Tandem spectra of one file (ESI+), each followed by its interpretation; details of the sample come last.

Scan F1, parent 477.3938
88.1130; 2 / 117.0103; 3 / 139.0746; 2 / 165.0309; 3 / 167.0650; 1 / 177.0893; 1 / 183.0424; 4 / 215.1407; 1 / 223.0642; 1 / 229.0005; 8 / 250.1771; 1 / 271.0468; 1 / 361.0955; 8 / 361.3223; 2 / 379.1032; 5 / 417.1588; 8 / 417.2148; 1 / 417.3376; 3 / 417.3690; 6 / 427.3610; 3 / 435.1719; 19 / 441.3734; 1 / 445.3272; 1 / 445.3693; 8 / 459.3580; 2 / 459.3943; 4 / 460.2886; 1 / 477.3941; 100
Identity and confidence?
Neutral losses: C2H4O2 to 417.3690. Fragments with one fitting formula: 88.1130 C5H14N+. No confident formula. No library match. Elutes at 4.0 min.

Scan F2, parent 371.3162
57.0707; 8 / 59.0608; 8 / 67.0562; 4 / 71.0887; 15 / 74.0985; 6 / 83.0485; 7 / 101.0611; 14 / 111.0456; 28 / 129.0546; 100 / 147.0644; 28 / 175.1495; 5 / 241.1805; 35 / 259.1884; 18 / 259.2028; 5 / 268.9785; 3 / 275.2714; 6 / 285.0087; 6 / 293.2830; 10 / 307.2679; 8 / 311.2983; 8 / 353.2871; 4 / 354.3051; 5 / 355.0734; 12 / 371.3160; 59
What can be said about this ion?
The ion is C22H43O4+. This scan alone may not settle the call. (p = 0.90). Elutes at 3.6 min.
Peaks: 57.0707: C4H9+; 83.0485: C5H7O+; 129.0546: C6H9O3+; 147.0644: C6H11O4+; 241.1805: C14H25O3+; 293.2830: C20H37O+ (C2H6O3 lost); 371.3160: C22H43O4+ precursor

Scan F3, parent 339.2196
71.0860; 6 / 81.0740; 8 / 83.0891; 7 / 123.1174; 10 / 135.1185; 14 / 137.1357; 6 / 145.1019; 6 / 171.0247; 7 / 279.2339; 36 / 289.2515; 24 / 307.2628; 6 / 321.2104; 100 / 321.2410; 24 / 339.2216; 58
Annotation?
Fragments with one fitting formula: 145.1019 C11H13+, 123.1174 C9H15+, 71.0860 C5H11+. No confident formula. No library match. Elutes at 2.5 min.

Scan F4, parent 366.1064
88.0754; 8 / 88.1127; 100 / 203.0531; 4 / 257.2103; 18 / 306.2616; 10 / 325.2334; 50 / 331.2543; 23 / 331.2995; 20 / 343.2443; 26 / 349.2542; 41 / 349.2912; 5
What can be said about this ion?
Fragments with one fitting formula: 88.1127 C5H14N+, 88.0754 C4H10NO+. No confident formula. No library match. Elutes at 3.2 min.

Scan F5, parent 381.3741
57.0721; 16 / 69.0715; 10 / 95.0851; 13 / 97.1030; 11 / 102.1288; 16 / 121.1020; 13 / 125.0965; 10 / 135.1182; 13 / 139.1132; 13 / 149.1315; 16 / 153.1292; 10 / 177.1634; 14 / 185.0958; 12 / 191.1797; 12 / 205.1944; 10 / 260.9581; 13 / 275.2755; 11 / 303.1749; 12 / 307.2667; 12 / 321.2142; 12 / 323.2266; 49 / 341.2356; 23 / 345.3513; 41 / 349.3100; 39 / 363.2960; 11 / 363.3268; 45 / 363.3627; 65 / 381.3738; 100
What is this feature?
Ion formula probably C25H49O2+. Elutes at 3.3 min.

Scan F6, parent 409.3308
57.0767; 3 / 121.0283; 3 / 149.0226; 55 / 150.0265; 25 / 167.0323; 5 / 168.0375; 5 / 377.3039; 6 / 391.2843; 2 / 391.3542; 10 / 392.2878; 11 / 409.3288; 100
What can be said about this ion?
Ion formula probably C23H46NaO4+. Another ion of the same compound would help confirm this. Elutes at 4.1 min.

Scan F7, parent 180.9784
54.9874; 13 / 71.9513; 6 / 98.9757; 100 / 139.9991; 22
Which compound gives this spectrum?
Likely inorganic or metal-containing ion. (p = 0.80). Elutes at 3.9 min.

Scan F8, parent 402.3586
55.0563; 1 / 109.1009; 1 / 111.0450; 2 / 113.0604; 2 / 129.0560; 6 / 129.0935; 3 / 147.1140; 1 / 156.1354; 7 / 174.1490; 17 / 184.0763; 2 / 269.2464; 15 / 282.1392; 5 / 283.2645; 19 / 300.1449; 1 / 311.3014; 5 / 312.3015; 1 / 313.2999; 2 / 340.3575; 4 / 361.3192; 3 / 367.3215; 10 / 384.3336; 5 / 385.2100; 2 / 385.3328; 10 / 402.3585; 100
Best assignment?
Neutral losses: H2O + NH3 to 367.3215. Tentative formulas, best first: C23H48NO4+ 0.86. Assuming C23H48NO4+: fragment formulas: 385.3328 C23H45O4+, 367.3215 C23H43O3+, 340.3575 C22H46NO+, 283.2645 C18H35O2+, 269.2464 C17H33O2+, 174.1490 C9H20NO2+, 113.0604 C6H9O2+, 111.0450 C6H7O2+, 109.1009 C8H13+. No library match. Elutes at 3.2 min.

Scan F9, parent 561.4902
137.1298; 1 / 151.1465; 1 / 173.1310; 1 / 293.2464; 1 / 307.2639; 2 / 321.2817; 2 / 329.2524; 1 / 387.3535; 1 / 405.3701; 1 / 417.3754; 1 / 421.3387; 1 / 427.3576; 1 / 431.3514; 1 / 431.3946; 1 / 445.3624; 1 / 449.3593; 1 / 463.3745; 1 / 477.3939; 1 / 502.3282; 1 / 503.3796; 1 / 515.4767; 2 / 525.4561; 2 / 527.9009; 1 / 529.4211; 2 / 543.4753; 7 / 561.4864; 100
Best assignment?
Ion formula probably C36H65O4+. Elutes at 4.0 min.

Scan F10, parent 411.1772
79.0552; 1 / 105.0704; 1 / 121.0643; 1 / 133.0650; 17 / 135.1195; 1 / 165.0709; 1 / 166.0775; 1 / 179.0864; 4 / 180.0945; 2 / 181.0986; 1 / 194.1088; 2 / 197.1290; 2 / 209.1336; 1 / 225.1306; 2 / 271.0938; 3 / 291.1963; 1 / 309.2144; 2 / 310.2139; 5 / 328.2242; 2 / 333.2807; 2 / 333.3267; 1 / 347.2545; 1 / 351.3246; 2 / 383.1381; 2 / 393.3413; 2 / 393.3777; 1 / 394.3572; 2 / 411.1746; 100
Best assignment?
Fragments with one fitting formula: 105.0704 C8H9+, 79.0552 C6H7+. No confident formula. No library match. Elutes at 2.5 min.

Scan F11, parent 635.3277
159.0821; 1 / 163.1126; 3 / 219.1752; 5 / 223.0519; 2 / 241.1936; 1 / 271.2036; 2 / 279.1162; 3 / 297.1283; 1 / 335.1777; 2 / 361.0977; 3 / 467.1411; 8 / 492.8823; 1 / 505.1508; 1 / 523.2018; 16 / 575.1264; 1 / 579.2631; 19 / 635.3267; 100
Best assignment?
Neutral losses: C4H8 to 579.2631. Fragments with one fitting formula: 163.1126 C11H15O+. No confident formula. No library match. Elutes at 3.8 min.

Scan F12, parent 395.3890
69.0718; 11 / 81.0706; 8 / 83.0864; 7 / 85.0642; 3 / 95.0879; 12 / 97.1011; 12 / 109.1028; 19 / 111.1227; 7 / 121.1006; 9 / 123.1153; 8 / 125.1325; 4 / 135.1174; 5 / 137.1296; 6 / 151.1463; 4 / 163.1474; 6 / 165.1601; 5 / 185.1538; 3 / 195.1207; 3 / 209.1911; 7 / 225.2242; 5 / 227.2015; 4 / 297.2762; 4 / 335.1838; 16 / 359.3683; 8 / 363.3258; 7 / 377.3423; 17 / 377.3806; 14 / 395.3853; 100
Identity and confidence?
Neutral losses: 2 H2O to 359.3683. Fragments with one fitting formula: 135.1174 C10H15+, 125.1325 C9H17+, 121.1006 C9H13+, 97.1011 C7H13+, 83.0864 C6H11+, 81.0706 C6H9+. No confident formula. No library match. Elutes at 3.7 min.

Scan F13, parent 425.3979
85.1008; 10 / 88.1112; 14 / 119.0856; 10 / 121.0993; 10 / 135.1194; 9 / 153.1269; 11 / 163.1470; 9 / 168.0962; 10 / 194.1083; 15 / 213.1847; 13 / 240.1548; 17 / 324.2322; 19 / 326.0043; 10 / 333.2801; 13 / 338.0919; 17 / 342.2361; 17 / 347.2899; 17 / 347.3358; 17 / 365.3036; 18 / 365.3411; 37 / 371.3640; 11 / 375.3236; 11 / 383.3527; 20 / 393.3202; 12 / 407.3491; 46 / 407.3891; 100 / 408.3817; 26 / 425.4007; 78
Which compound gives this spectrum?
Neutral losses: 3 H2O to 371.3640. Fragments with one fitting formula: 119.0856 C9H11+, 88.1112 C5H14N+, 85.1008 C6H13+. No confident formula. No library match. Elutes at 3.0 min.

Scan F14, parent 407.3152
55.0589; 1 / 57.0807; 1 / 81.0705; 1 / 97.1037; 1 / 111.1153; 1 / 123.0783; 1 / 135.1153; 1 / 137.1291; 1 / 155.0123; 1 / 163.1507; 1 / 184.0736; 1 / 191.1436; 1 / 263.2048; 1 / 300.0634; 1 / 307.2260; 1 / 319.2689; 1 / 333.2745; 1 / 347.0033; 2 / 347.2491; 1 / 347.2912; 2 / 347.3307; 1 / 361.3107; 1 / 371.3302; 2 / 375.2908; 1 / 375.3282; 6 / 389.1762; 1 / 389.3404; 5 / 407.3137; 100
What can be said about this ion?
Neutral losses: C2H4O2 to 347.2912. Fragments with one fitting formula: 81.0705 C6H9+. No confident formula. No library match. Elutes at 3.4 min.

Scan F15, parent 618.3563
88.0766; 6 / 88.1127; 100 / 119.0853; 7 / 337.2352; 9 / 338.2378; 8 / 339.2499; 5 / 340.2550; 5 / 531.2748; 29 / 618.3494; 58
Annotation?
Fragments with one fitting formula: 119.0853 C9H11+, 88.1127 C5H14N+, 88.0766 C4H10NO+. No confident formula. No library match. Elutes at 2.8 min.

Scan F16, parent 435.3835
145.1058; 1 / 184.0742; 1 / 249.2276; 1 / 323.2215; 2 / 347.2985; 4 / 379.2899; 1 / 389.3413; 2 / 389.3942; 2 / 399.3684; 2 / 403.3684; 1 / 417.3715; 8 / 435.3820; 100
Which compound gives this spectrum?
Neutral losses: H2O to 417.3715, C2H6O to 389.3413. No confident formula. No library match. Elutes at 3.7 min.

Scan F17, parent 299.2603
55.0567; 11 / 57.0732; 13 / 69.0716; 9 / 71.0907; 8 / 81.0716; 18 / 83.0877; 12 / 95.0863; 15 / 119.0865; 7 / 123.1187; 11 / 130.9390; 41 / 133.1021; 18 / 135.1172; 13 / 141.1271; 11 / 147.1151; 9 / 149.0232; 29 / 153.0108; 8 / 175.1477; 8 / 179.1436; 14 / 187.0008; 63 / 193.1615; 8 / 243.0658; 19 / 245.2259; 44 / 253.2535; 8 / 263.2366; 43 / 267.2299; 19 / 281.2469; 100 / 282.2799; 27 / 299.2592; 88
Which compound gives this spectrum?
Ion C18H35O3+, likely [M+H]+ of C18H34O3; structure open. Elutes at 2.9 min.

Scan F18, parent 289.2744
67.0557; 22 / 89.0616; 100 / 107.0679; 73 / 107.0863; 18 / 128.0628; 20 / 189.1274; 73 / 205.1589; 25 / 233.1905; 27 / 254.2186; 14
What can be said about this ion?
The ion is C17H37O3+. Another ion of the same compound would help confirm this. Elutes at 2.4 min.

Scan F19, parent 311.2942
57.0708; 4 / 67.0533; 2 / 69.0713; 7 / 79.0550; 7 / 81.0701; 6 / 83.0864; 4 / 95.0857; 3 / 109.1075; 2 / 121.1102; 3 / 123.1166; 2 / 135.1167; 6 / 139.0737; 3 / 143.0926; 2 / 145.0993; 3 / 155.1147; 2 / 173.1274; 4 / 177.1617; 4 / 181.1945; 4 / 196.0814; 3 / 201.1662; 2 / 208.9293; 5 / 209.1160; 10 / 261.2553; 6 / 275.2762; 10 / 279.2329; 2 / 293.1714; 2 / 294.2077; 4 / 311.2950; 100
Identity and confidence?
The ion is C20H39O2+. This scan alone may not settle the call. Elutes at 3.4 min.

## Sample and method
Study design: Pregnant sheep were exposed to three doses of bisphenol A (BPA) during gestation, and plasma lipid profiles were compared with untreated controls. The aim is to test whether gestational BPA exposure alters circulating free fatty acids and causes dyslipidemia.
Sample metadata: run type: pooled QC
Dataset: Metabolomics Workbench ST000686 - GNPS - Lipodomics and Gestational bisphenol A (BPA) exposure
